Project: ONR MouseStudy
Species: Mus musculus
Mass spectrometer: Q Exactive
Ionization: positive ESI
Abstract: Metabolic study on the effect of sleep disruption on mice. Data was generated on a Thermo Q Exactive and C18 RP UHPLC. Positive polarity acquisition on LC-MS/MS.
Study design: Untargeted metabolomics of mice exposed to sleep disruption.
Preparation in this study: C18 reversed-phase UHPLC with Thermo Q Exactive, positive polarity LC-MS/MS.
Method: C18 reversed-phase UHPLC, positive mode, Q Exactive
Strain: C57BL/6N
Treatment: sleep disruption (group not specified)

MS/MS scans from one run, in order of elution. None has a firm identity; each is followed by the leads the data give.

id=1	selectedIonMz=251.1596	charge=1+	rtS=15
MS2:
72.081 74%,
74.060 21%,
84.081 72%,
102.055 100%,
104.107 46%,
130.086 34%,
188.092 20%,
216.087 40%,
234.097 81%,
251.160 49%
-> C10H23N2O5+; most likely C10H22N2O5 as [M+H]+. No structure assigned.
Peak assignments: 251.160 C10H23N2O5+ precursor | 188.092 C8H14NO4+ (loss of C2H9NO) | 130.086 C6H12NO2+ (loss of C4H11NO3) | 104.107 C5H14NO+ (loss of C5H9NO4) | 102.055 C4H8NO2+ (loss of C6H15NO3) | 84.081 C5H10N+ (loss of C5H13NO5) | 74.060 C3H8NO+ (loss of C7H15NO4) | 72.081 C4H10N+ (loss of C6H13NO5)
Chance of each structure for C10H22N2O5 [M+H]+: NCCCCNCC(=O)C(O)C(O)C(O)CO (in silico) (6%) | NCCCCNCC1(O)OCC(O)C(O)C1O (in silico) (5%) | something else (89%)

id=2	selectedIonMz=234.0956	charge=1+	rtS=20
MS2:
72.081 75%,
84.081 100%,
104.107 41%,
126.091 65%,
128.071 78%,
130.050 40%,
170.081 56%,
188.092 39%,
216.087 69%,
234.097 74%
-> C9H16NO6+; most likely C9H15NO6 as [M+H]+. No structure assigned.
Peak assignments: 234.097 C9H16NO6+ precursor | 216.087 C9H14NO5+ (loss of H2O) | 188.092 C8H14NO4+ (loss of CH2O2) | 170.081 C8H12NO3+ (loss of CH2O2 + H2O) | 130.050 C5H8NO3+ (loss of C4H8O3) | 128.071 C6H10NO2+ (loss of C3H6O4) | 126.091 C7H12NO+ (loss of C2H4O5) | 104.107 C5H14NO+ (loss of C4H2O5) | 84.081 C5H10N+ (loss of C4H6O6) | 72.081 C4H10N+ (loss of C5H6O6)
Chance of each structure for C9H15NO6 [M+H]+: CC(O)C(NC(=O)CCCC(=O)O)C(=O)O (in silico) (9%) | CC(O)CC(=O)C(=O)NC(C(=O)O)C(C)O (in silico) (3%) | something else (88%)

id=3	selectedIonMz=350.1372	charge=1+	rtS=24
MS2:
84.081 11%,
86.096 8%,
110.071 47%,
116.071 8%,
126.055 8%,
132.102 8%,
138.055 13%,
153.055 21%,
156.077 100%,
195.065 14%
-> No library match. Formula: undetermined. By mass alone: 116.071 C5H10NO2+, 86.096 C5H12N+, 84.081 C5H10N+.

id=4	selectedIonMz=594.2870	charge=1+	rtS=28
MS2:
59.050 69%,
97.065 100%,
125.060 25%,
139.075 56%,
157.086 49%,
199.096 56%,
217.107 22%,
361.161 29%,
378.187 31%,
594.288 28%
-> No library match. Tentative formulas, best first: C37H40NO6+ (score 0.09, explains 95%). By mass alone: 59.050 C3H7O+.

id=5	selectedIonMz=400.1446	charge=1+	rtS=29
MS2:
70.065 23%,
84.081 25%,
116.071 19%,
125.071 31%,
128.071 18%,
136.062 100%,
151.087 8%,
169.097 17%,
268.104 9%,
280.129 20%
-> C15H22N5O8+; most likely C15H21N5O8 as [M+H]+. No structure assigned. Likely class: Purine nucleosides.
Peak assignments: 280.129 C13H18N3O4+ (loss of C2H4N2O4) | 268.104 C10H14N5O4+ (loss of C5H8O4) | 169.097 C8H13N2O2+ | 151.087 C8H11N2O+ | 136.062 C5H6N5+ | 128.071 C6H10NO2+ | 125.071 C6H9N2O+ | 116.071 C5H10NO2+ | 84.081 C5H10N+ | 70.065 C4H8N+
Chance of each structure for C15H21N5O8 [M+H]+: Nc1ncnc2c1ncn2C1OC(COC2OC(CO)C(O)C2O)C(O)C1O (14%) | Nc1ncnc2c1ncn2C1OC(CO)C(O)C1OC1OC(CO)C(O)C1O (11%) | Nc1ncnc2c1ncn2C1OC(CO)C(OC2OC(CO)C(O)C2O)C1O (4%) | Nc1ncnc2c1ncn2C1OC(COC2OCC(O)C(O)C2O)C(O)C1O (4%) | OCC1OC(Nc2ncnc3c2ncn3C2OC(CO)C(O)C2O)C(O)C1O (3%) | something else (64%)

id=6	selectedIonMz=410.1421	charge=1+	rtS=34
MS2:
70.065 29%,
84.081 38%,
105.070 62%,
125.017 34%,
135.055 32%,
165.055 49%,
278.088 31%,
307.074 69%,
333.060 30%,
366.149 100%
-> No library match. Formula: undetermined. By mass alone: 105.070 C8H9+, 84.081 C5H10N+, 70.065 C4H8N+.

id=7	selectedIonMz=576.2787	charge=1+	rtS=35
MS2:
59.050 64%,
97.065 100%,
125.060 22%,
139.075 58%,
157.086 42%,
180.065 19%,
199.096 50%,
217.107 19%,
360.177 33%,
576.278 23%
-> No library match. Tentative formulas, best first: C30H42NO10+ (score 0.11, explains 100%). By mass alone: 59.050 C3H7O+.

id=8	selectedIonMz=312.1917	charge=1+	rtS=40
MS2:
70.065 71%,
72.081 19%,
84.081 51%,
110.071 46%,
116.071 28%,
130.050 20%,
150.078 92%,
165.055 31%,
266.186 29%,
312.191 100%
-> C15H26N3O4+; most likely C15H25N3O4 as [M+H]+. No structure assigned. A better scan would help confirm this.
Peak assignments: 312.191 C15H26N3O4+ precursor | 266.186 C14H24N3O2+ (loss of CH2O2) | 165.055 C9H9O3+ (loss of C6H17N3O) | 150.078 C8H10N2O+• | 130.050 C5H8NO3+ (loss of C10H18N2O) | 116.071 C5H10NO2+ (loss of C10H16N2O2) | 110.071 C5H8N3+ | 84.081 C5H10N+ | 72.081 C4H10N+ | 70.065 C4H8N+
Chance of each structure for C15H25N3O4 [M+H]+: Val-pro-pro, CC(C)C(N)C(=O)N1CCCC1C(=O)N1CCCC1C(=O)O (44%) | Pro-Val-Pro, CC(C)C(NC(=O)C1CCCN1)C(=O)N1CCCC1C(=O)O (5%) | something else (51%)

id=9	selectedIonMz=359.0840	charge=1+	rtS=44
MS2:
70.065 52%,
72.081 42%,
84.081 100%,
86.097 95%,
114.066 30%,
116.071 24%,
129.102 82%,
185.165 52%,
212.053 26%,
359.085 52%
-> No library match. Tentative formulas, best first: C12H15N4O9+ (score 0.11, explains 86%). By mass alone: 116.071 C5H10NO2+, 86.097 C5H12N+, 84.081 C5H10N+, 72.081 C4H10N+, 70.065 C4H8N+.

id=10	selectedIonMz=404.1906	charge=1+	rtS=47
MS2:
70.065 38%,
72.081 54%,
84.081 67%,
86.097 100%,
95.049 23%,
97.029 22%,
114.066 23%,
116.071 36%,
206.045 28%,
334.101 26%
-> Tentatively CC(O)C(NC(=O)C(N)Cc1cnc[nH]1)C(=O)NC(Cc1ccccc1)C(=O)O or a related isomer (C19H25N5O5, [M+H]+). A better scan would help confirm this.
Peak assignments: 116.071 C5H10NO2+ | 114.066 C4H8N3O+ | 97.029 C5H5O2+ | 95.049 C6H7O+ | 86.097 C5H12N+ | 84.081 C5H10N+ | 72.081 C4H10N+ | 70.065 C4H8N+
Chance of each structure for C19H25N5O5 [M+H]+: CC(O)C(NC(=O)C(N)Cc1cnc[nH]1)C(=O)NC(Cc1ccccc1)C(=O)O (55%) | something else (45%)

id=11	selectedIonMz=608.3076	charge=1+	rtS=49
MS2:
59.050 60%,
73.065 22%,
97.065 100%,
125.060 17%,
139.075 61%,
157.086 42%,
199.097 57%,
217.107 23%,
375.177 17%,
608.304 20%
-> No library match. Formula: undetermined. By mass alone: 59.050 C3H7O+.

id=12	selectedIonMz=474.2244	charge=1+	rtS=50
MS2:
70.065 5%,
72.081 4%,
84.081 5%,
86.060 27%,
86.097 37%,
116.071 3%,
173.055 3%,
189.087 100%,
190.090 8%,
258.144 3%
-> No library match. Tentative formulas, best first: C24H32N3O7+ (score 0.13, explains 91%). By mass alone: 86.097 C5H12N+, 86.060 C4H8NO+, 84.081 C5H10N+, 70.065 C4H8N+.

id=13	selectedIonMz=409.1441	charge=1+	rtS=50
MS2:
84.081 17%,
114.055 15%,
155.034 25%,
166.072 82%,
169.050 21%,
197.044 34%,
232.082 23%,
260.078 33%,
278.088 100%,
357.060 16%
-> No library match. Tentative formulas, best first: C15H25N2O11+ (score 0.27, explains 86%). By mass alone: 114.055 C5H8NO2+, 84.081 C5H10N+.

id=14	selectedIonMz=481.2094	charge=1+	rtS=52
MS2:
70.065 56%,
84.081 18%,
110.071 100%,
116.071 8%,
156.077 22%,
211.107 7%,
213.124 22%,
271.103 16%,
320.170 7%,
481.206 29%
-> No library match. Formula: undetermined. By mass alone: 116.071 C5H10NO2+, 84.081 C5H10N+, 70.065 C4H8N+.

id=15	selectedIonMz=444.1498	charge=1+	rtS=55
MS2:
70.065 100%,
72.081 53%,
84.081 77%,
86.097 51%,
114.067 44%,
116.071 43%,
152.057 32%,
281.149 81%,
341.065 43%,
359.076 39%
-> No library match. Formula: undetermined. By mass alone: 116.071 C5H10NO2+, 86.097 C5H12N+, 84.081 C5H10N+, 72.081 C4H10N+, 70.065 C4H8N+.

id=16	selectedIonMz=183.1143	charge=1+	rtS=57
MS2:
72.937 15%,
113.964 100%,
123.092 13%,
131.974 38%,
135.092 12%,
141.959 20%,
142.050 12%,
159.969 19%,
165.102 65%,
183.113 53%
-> Ion formula C9H15N2O2+; adduct and structure open. A better scan would help confirm this. Some main peaks are unassigned, so the spectrum may be mixed.

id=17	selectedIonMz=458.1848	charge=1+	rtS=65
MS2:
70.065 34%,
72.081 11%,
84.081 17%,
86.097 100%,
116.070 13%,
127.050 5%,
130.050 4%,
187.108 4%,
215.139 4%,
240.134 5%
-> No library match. Formula: undetermined. By mass alone: 116.070 C5H10NO2+, 86.097 C5H12N+, 84.081 C5H10N+, 72.081 C4H10N+, 70.065 C4H8N+.

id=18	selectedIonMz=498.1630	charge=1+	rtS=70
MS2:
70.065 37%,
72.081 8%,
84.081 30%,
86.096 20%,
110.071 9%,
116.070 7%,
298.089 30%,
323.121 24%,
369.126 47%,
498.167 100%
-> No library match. Formula: undetermined. By mass alone: 116.070 C5H10NO2+, 86.096 C5H12N+, 84.081 C5H10N+, 72.081 C4H10N+, 70.065 C4H8N+.

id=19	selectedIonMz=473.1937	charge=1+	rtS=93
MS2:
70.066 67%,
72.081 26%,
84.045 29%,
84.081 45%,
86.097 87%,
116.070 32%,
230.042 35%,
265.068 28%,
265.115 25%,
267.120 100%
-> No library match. Formula: undetermined. By mass alone: 116.070 C5H10NO2+, 86.097 C5H12N+, 84.081 C5H10N+, 84.045 C4H6NO+, 72.081 C4H10N+, 70.066 C4H8N+.

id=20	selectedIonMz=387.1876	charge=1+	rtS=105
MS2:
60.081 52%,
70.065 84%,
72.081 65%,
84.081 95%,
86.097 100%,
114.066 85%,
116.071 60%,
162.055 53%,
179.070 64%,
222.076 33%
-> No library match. Tentative formulas, best first: C16H27N4O7+ (score 0.08, explains 100%). By mass alone: 116.071 C5H10NO2+, 86.097 C5H12N+, 84.081 C5H10N+, 72.081 C4H10N+, 70.065 C4H8N+, 60.081 C3H10N+.

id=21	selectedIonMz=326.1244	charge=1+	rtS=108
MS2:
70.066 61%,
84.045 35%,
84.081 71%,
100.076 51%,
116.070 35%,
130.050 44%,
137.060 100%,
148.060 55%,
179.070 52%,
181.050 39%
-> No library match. Formula: undetermined. By mass alone: 130.050 C5H8NO3+, 116.070 C5H10NO2+, 84.081 C5H10N+, 84.045 C4H6NO+, 70.066 C4H8N+.

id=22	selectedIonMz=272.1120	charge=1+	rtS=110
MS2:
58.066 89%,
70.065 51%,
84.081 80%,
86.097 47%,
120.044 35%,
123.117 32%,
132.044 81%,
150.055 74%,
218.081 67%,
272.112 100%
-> Likely O=C(O)c1ccccc1NCC(O)C(O)C(O)CO (C12H17NO6, [M+H]+). Likely class: Benzene and substituted derivatives.
Peak assignments: 272.112 C12H18NO6+ precursor | 218.081 C12H12NO3+ (loss of 3 H2O) | 150.055 C8H8NO2+ (*CNc1ccccc1C(=O)O) | 132.044 C8H6NO+ (loss of C4H12O5) | 123.117 C9H15+ (loss of C3H3NO6) | 120.044 C7H6NO+ (loss of C5H12O5) | 86.097 C5H12N+ (loss of C7H6O6) | 84.081 C5H10N+ (loss of C7H8O6) | 70.065 C4H8N+ | 58.066 C3H8N+
Chance of each structure for C12H17NO6 [M+H]+: O=C(O)c1ccccc1NCC(O)C(O)C(O)CO (82%) | something else (18%)

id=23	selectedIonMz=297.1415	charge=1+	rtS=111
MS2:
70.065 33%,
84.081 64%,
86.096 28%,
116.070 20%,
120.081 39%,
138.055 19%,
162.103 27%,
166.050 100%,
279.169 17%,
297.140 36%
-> Tentative composition C12H22N2NaO5+. This ion alone may not settle the call.
Peak assignments: 297.140 C12H22N2NaO5+ precursor | 162.103 C11H14O+• | 138.055 C7H8NO2+ (loss of C5H14NNaO3) | 120.081 C8H10N+ (loss of C4H12NNaO5) | 116.070 C5H10NO2+ (loss of C7H12NNaO3) | 86.096 C5H12N+ | 84.081 C5H10N+ | 70.065 C4H8N+

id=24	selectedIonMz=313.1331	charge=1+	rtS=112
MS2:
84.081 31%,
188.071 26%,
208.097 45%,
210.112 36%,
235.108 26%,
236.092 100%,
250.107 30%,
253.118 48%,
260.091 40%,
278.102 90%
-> Likely calcium adduct ion: CaC15H24NO2Na+.

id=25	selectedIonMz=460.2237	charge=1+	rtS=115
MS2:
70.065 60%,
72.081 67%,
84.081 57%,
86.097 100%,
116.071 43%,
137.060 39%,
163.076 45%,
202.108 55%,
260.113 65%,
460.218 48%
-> Tentative composition C25H31N3NaO4+. A better scan would help confirm this.
Peak assignments: 460.218 C25H31N3NaO4+ precursor | 260.113 C12H17N2NaO3+• | 202.108 C9H16NO4+ | 163.076 C10H11O2+ | 137.060 C8H9O2+ | 116.071 C5H10NO2+ | 86.097 C5H12N+ | 84.081 C5H10N+ | 72.081 C4H10N+ | 70.065 C4H8N+
Chance of each structure for C25H31N3O4 [M+Na]+: Dicoumaroyl Spermidine, O=C(C=Cc1ccc(O)cc1)NCCCCNCCCNC(=O)C=Cc1ccc(O)cc1 (9%) | O=C1CC(c2ccc(O)cc2)NCCCN(C(=O)C=Cc2ccc(O)cc2)CCCCN1 (8%) | Lunarine, O=C1CCC23C=CC(=O)NCCCCNCCCNC(=O)C=Cc4ccc(c2c4)OC3C1 (5%) | something else (78%)

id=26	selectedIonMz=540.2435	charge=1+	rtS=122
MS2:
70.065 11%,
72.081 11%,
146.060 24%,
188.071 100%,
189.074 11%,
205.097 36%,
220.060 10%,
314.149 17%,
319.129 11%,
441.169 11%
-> Tentative composition C27H34N5O7+.
Peak assignments: 319.129 C16H19N2O5+ | 314.149 C17H20N3O3+ | 205.097 C11H13N2O2+ | 188.071 C11H10NO2+ | 146.060 C9H8NO+ | 72.081 C4H10N+ | 70.065 C4H8N+

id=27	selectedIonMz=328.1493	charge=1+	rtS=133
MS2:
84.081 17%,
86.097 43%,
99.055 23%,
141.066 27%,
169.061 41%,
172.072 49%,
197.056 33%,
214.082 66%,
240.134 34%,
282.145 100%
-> C14H22N3O6+; most likely C14H21N3O6 as [M+H]+. No structure assigned.
Peak assignments: 282.145 C13H20N3O4+ (loss of CH2O2) | 240.134 C11H18N3O3+ (loss of C3H4O3) | 214.082 C8H12N3O4+ (loss of C6H10O2) | 197.056 C8H9N2O4+ (loss of C6H13NO2) | 172.072 C6H10N3O3+ (loss of C8H12O3) | 169.061 C7H9N2O3+ (loss of C7H13NO3) | 141.066 C6H9N2O2+ (loss of C8H13NO4) | 99.055 C4H7N2O+ | 86.097 C5H12N+ | 84.081 C5H10N+

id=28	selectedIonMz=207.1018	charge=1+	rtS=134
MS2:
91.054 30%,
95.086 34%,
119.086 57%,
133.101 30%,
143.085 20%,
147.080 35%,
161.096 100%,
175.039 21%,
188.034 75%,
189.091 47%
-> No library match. Formula: undetermined. Mass differences fit H2O to 189.091, CH2O2 to 161.096, C2H4O2 to 147.080, CH2O2 + H2O to 143.085. By mass alone: 143.085 C11H11+, 119.086 C9H11+, 95.086 C7H11+, 91.054 C7H7+.

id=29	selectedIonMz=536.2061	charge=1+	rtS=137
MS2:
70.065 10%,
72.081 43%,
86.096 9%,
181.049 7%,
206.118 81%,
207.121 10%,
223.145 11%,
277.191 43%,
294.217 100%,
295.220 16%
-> C25H34N3O8S+; most likely C25H33N3O8S as [M+H]+. No structure assigned.
Peak assignments: 294.217 C16H28N3O2+ | 277.191 C16H25N2O2+ | 223.145 C12H19N2O2+ | 206.118 C12H16NO2+ | 181.049 C9H9O4+ | 86.096 C5H12N+ | 72.081 C4H10N+ | 70.065 C4H8N+

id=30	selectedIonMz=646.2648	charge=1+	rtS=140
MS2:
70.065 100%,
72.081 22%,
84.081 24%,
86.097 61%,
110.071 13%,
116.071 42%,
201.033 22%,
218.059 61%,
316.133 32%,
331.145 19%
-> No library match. Formula: undetermined. By mass alone: 116.071 C5H10NO2+, 86.097 C5H12N+, 84.081 C5H10N+, 72.081 C4H10N+, 70.065 C4H8N+.

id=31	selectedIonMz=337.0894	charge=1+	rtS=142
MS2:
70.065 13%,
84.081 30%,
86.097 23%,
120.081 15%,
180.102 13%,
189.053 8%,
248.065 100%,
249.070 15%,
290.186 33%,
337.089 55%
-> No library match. Formula: undetermined. By mass alone: 120.081 C8H10N+, 86.097 C5H12N+, 84.081 C5H10N+, 70.065 C4H8N+.

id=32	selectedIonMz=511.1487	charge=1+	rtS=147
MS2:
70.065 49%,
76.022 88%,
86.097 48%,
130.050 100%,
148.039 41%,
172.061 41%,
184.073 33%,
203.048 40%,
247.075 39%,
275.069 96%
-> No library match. Formula: undetermined. By mass alone: 130.050 C5H8NO3+, 86.097 C5H12N+, 70.065 C4H8N+.

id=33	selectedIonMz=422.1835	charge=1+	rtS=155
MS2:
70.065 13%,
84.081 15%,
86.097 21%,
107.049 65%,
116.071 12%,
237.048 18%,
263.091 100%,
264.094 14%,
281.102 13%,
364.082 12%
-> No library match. Formula: undetermined. By mass alone: 116.071 C5H10NO2+, 86.097 C5H12N+, 84.081 C5H10N+, 70.065 C4H8N+.

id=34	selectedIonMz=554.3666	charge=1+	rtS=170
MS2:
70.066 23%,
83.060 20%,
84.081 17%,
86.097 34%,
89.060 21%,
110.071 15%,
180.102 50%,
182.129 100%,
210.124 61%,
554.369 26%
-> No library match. Formula: undetermined. By mass alone: 89.060 C4H9O2+, 86.097 C5H12N+, 84.081 C5H10N+, 83.060 C4H7N2+, 70.066 C4H8N+.
